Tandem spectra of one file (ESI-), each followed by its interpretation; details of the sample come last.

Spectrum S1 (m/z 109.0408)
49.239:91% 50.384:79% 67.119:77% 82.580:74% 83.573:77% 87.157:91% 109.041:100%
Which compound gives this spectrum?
The ion is C5H5N2O-. A better scan would help confirm this. Some main peaks are unassigned, so the spectrum may be mixed. Retention 3.3 min. Energy setting: 77.

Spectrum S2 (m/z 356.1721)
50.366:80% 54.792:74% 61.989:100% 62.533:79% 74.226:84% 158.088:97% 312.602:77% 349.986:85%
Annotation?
Ion formula probably C17H26NO7-. A better scan would help confirm this. Some main peaks are unassigned, so the spectrum may be mixed. Retention 3.3 min. Energy setting: 77.

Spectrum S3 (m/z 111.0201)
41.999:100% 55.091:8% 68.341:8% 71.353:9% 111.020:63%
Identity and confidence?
The ion is C4H3N2O2-. A better scan would help confirm this. Retention 3.3 min. Energy setting: 77.
Peaks: 111.020 = precursor; 41.999 = CNO-

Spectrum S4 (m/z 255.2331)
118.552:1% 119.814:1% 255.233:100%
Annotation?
The ion is C16H31O2-. A better scan would help confirm this. Retention 3.4 min. Energy setting: 77.

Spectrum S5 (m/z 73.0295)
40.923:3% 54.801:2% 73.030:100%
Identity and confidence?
Ion formula probably C3H5O2-. A better scan would help confirm this. Retention 3.3 min. Energy setting: 77.

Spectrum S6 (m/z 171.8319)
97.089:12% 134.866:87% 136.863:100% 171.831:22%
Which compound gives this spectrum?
Reads as inorganic or metal-containing ion. A better scan would help confirm this. Retention 3.3 min. Energy setting: 77.

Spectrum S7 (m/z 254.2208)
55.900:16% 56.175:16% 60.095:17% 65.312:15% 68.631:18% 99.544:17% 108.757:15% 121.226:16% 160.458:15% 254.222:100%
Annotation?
Ion formula probably C16H29O2-. The selected precursor is its M+1 isotope peak. Retention 3.3 min. Energy setting: 77.

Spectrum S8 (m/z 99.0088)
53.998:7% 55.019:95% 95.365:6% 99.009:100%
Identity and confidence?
Likely formula C4H4O3 ([M-H]-, ion C4H3O3-). A better scan would help confirm this. Retention 3.3 min. Energy setting: 77.
Possible structures for C4H4O3 [M-H]- (probability): Succinic anhydride, O=C1CCC(=O)O1: 0.31; 4-oxooxetane-2-carbaldehyde, O=CC1CC(=O)O1: 0.06; none of these: 0.63
Peaks: 99.009 = precursor; 55.019 = C3H3O-

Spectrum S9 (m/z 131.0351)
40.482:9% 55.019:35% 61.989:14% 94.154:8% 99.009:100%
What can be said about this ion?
The ion is C5H7O4-. Retention 3.3 min. Energy setting: 77.
Peaks: 99.009 = C4H3O3-; 55.019 = C3H3O-

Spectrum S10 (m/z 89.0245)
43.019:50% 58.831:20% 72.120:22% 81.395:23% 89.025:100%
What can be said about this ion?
The ion is C3H5O3-. A better scan would help confirm this. Retention 3.3 min. Energy setting: 77.

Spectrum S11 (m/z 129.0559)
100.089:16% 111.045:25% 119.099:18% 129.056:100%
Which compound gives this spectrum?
The ion is C6H9O3-. Retention 3.3 min. Energy setting: 77.

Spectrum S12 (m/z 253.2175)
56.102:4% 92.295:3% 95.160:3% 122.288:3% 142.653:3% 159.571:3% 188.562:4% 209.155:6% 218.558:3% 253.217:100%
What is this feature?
The ion is C16H29O2-. A better scan would help confirm this. Retention 3.3 min. Energy setting: 77.

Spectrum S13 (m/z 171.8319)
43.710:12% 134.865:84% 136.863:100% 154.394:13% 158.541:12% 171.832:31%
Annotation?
Reads as inorganic or metal-containing ion. A better scan would help confirm this. Retention 3.3 min. Energy setting: 77.

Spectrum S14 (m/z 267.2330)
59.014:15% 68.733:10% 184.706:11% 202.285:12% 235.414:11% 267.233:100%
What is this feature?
Ion formula probably C17H31O2-. A better scan would help confirm this. Retention 3.3 min. Energy setting: 77.

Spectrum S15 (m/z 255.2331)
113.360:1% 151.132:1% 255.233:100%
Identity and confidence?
The ion is C16H31O2-. A better scan would help confirm this. Retention 3.3 min. Energy setting: 77.

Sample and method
Organism or sample type: Escherichia coli
MS platform: Thermo Orbitrap Exploris 240
Run details: material: bacterial cell pellet; time: 0 h; dose: 4x MIC; strain: clinical isolate
Dataset: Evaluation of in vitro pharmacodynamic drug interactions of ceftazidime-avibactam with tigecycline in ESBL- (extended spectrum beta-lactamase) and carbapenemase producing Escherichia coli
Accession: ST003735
